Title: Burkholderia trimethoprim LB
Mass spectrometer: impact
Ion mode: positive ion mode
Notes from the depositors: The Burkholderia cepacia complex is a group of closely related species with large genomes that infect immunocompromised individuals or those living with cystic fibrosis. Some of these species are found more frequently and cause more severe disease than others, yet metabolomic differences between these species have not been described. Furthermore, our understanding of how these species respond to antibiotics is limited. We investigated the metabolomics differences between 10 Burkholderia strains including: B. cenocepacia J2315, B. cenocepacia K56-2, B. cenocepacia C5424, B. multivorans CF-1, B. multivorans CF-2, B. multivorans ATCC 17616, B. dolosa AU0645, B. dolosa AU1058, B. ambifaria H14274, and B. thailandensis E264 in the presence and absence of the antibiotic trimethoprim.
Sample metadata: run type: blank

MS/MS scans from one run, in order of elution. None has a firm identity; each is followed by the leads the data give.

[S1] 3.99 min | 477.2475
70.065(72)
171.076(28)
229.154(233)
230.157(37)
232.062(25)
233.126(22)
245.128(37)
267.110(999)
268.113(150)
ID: Ion C22H38KN4O5+, likely [M+K]+ of C22H38N4O5; structure open. Another ion of the same compound would help confirm this.
Peak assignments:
- 267.110 C11H20KN2O3+
- 229.154 C11H21N2O3+
- 70.065 C4H8N+

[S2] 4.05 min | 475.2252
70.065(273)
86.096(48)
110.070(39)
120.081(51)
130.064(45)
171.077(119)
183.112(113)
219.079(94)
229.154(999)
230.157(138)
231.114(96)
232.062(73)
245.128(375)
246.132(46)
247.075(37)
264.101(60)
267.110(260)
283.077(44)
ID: Ion C20H35N4O7S+, likely [M+H]+ of C20H34N4O7S; structure open.
Peak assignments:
- 267.110 C13H17NO5+•
- 245.128 C14H17N2O2+
- 229.154 C11H21N2O3+
- 219.079 C8H15N2O3S+
- 183.112 C9H15N2O2+
- 171.077 C7H11N2O3+
- 120.081 C8H10N+
- 86.096 C5H12N+
- 70.065 C4H8N+

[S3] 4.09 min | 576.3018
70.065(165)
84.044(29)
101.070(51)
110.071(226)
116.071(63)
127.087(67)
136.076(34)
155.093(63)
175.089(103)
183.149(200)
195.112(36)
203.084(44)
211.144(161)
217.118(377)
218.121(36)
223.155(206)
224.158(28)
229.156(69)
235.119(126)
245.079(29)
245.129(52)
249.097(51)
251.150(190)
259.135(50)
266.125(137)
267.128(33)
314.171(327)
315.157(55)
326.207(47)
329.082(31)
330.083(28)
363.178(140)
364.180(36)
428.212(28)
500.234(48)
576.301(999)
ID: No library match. No formula scored well. Fragments with one fitting formula: 155.093 C6H11N4O+, 136.076 C8H10NO+, 127.087 C6H11N2O+, 110.071 C5H8N3+, 101.070 C4H9N2O+, 84.044 C4H6NO+, 70.065 C4H8N+. Often a marker: 110.071 (histidine immonium), 70.065 (proline immonium); isomers are possible.

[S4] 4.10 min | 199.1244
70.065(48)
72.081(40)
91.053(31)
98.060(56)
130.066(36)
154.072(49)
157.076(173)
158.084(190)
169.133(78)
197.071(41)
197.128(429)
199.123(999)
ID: Ion C13H15N2+, likely [M+H]+ of C13H14N2; structure open.

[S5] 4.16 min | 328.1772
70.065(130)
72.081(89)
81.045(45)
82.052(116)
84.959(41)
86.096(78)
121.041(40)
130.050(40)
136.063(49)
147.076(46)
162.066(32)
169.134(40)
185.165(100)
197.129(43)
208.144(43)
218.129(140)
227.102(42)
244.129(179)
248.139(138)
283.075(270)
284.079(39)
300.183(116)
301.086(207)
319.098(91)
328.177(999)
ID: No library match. No formula scored well. Fragments with one fitting formula: 86.096 C5H12N+, 81.045 C4H5N2+, 72.081 C4H10N+, 70.065 C4H8N+. Often a marker: 86.096 (leucine or isoleucine immonium), 70.065 (proline immonium); isomers are possible.

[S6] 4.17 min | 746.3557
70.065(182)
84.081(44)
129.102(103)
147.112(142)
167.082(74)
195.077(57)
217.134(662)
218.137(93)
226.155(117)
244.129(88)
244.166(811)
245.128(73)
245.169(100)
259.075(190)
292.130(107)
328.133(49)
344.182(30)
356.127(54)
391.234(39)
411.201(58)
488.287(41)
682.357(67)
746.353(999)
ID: Ion C35H52N7O9S+, likely [M+H]+ of C35H51N7O9S; structure open. Likely class: Polypeptides.
Peak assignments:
- 746.353 C35H52N7O9S+ precursor
- 391.234 C20H31N4O4+
- 292.130 C15H14N7+
- 245.128 C14H17N2O2+
- 244.166 C11H22N3O3+
- 244.129 C10H18N3O4+
- 226.155 C11H20N3O2+
- 217.134 C13H17N2O+
- 195.077 C9H11N2O3+
- 167.082 C8H11N2O2+
- 147.112 C6H15N2O2+
- 129.102 C6H13N2O+
- 84.081 C5H10N+
- 70.065 C4H8N+
Candidates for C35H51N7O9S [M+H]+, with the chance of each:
- CS(=O)CCC(NC(=O)C1CCC(=O)N1)C(=O)N1CCCC1C(=O)NC(Cc1ccccc1)C(=O)N1CCCC1C(=O)NC(CCCCN)C(=O)O (in silico) 0.20
- other 0.80

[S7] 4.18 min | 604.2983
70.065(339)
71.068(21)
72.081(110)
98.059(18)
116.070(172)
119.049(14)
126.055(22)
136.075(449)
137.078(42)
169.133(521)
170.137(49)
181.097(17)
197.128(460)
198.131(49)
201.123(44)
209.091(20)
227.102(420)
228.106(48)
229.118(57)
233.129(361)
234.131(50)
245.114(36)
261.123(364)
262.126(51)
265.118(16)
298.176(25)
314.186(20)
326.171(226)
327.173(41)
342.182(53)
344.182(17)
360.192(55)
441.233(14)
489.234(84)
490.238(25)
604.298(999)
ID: Likely beta-casochemotide-1, CC(C)C(NC(=O)C1CCCN1C(=O)C(N)Cc1ccc(O)cc1)C(=O)NC(CCC(=O)O)C(=O)N1CCCC1C(=O)O or a close isomer (C29H41N5O9, [M+H]+). Likely class: Polypeptides.
Peak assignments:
- 604.298 C29H42N5O9+ precursor
- 489.234 C24H33N4O7+
- 360.192 C19H26N3O4+
- 342.182 C19H24N3O3+
- 326.171 C15H24N3O5+
- 298.176 C14H24N3O4+
- 261.123 C14H17N2O3+
- 233.129 C13H17N2O2+
- 229.118 C10H17N2O4+
- 227.102 C10H15N2O4+
- 201.123 C9H17N2O3+
- 197.128 C10H17N2O2+
- 169.133 C9H17N2O+
- 136.075 C8H10NO+
- 126.055 C6H8NO2+
- 116.070 C5H10NO2+
- 72.081 C4H10N+
- 70.065 C4H8N+
Candidates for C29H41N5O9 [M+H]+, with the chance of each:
- beta-casochemotide-1, CC(C)C(NC(=O)C1CCCN1C(=O)C(N)Cc1ccc(O)cc1)C(=O)NC(CCC(=O)O)C(=O)N1CCCC1C(=O)O 0.75
- other 0.25

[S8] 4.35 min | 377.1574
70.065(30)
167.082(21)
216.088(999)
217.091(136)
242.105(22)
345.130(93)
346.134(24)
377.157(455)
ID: Ion C16H21N6O5+, likely [M+H]+ of C16H20N6O5; structure open.
Peak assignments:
- 377.157 C16H21N6O5+ precursor
- 345.130 C15H17N6O4+
- 216.088 C10H10N5O+
Candidates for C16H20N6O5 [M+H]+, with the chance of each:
- COC(=O)NC(CCc1c(C)nc2n(C)c3nc[nH]c3c(=O)n12)C(=O)OC 0.48
- other 0.52

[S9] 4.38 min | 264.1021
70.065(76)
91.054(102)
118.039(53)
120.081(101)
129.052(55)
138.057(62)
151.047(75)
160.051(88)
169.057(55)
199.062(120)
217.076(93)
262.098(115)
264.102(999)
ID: Best ion formula, uncertain: C17H14NO2+. A better scan would help confirm this.

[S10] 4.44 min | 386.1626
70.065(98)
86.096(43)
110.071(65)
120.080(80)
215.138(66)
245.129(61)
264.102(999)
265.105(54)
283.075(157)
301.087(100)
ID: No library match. No formula scored well. Fragments with one fitting formula: 120.080 C8H10N+, 110.071 C5H8N3+, 70.065 C4H8N+.

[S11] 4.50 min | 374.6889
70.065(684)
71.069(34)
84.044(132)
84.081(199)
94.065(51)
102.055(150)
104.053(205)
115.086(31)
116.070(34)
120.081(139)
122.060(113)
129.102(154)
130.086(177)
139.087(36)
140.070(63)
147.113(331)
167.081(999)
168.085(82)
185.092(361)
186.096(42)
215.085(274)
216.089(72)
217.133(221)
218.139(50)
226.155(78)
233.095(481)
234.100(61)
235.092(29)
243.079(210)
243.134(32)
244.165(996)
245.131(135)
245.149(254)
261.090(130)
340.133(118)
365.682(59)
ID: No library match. No formula scored well. Fragments with one fitting formula: 167.081 C8H11N2O2+, 147.113 C6H15N2O2+, 140.070 C7H10NO2+, 130.086 C6H12NO2+, 129.102 C6H13N2O+, 122.060 C7H8NO+, 120.081 C8H10N+, 102.055 C4H8NO2+, 94.065 C6H8N+, 84.081 C5H10N+, 84.044 C4H6NO+, 70.065 C4H8N+. Often a marker: 84.081 (lysine or pipecolate immonium), 70.065 (proline immonium); isomers are possible.

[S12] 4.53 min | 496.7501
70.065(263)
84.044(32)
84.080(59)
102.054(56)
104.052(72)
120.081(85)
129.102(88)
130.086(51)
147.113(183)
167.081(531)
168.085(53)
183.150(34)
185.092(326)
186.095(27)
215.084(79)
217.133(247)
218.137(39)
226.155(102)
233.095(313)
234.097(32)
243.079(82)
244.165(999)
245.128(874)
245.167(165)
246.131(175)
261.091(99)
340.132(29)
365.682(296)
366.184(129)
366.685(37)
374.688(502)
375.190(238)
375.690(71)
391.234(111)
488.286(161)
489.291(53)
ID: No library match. No formula scored well. Fragments with one fitting formula: 167.081 C8H11N2O2+, 147.113 C6H15N2O2+, 130.086 C6H12NO2+, 129.102 C6H13N2O+, 120.081 C8H10N+, 102.054 C4H8NO2+, 84.080 C5H10N+, 70.065 C4H8N+. Often a marker: 70.065 (proline immonium); isomers are possible.

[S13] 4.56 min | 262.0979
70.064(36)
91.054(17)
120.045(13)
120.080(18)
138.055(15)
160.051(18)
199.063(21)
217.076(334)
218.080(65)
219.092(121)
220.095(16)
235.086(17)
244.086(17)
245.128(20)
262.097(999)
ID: Ion C16H12N3O+, likely [M+H]+ of C16H11N3O; structure open.
Peak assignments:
- 262.097 C16H12N3O+ precursor
- 244.086 C16H10N3+
- 235.086 C15H11N2O+
- 219.092 C15H11N2+
- 217.076 C15H9N2+
- 160.051 C8H6N3O+
- 91.054 C7H7+
Candidates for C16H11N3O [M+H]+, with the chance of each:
- 10H-indolo[3,2-b]quinoline-11-carboxamide, NC(=O)c1c2ccccc2nc2c1[nH]c1ccccc12 0.49
- 5-cyanobenzo[b][1]benzazepine-11-carboxamide, N#CC1=Cc2ccccc2N(C(N)=O)c2ccccc21 0.03
- other 0.48

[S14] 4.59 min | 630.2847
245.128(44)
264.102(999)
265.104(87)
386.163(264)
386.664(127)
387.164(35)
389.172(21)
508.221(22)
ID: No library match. Ranked ion formulas (unconfirmed): C32H44N3O8S+ 0.15.

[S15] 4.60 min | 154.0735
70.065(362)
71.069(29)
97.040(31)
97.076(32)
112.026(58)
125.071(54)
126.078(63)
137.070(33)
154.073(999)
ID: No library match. No formula scored well. Mass differences fit CO to 126.078, C3H6 to 112.026. Fragments with one fitting formula: 125.071 C6H9N2O+, 97.076 C5H9N2+, 97.040 C4H5N2O+.

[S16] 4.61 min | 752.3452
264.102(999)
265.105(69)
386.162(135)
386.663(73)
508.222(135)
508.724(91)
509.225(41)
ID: Best ion formula, uncertain: C35H51N7NaO8S+. Another ion of the same compound would help confirm this.
